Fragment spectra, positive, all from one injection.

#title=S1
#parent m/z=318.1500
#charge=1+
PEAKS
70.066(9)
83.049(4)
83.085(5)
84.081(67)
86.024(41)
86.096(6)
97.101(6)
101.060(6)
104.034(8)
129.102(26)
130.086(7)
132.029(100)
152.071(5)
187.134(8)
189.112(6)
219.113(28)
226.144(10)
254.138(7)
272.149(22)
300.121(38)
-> Low-mass fragments fit 152.071 C8H10NO2+, 130.086 C6H12NO2+, 129.102 C6H13N2O+, 104.034 C3H6NO3+, 101.060 C5H9O2+, 97.101 C7H13+, 86.096 C5H12N+, 86.024 C3H4NO2+, 84.081 C5H10N+, 70.066 C4H8N+. Commonly read as 84.081 (lysine or pipecolate immonium), though other structures fit. RT 2.2 min.

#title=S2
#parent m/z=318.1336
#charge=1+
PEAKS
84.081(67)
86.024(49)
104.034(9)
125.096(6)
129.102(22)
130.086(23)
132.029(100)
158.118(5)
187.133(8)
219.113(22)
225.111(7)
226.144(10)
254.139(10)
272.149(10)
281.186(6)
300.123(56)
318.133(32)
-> Best ion formula, uncertain: C17H20NO5+. This scan alone may not settle the call. Confidence 0.70. RT 2.2 min.
Peak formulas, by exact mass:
84.081 = C5H10N+
86.024 = C3H4NO2+
104.034 = C3H6NO3+
125.096 = C8H13O+
130.086 = C6H12NO2+
132.029 = C4H6NO4+
300.123 = C17H18NO4+
318.133 = precursor

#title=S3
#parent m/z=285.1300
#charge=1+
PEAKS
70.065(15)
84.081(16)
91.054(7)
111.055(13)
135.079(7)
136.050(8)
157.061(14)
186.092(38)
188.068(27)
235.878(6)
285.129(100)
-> Low-mass fragments fit 91.054 C7H7+, 84.081 C5H10N+, 70.065 C4H8N+. Commonly read as 91.054 (benzyl or tropylium), 84.081 (lysine or pipecolate immonium), 70.065 (proline immonium), though other structures fit. RT 2.2 min.

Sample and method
Sample origin: Mus musculus
Acquired on: Q Exactive
This injection: material: stool; latitude and longitude as deposited: 42.06 N, 87.67 W; extract: methanol-water (1:1); treatment: MV; sleep: ad libitum; strain: C57BL/6N; method: C18 reverse phase, positive mode, Q Exactive; time: pre sleep deprivation
Title: ONR Primary - Stool
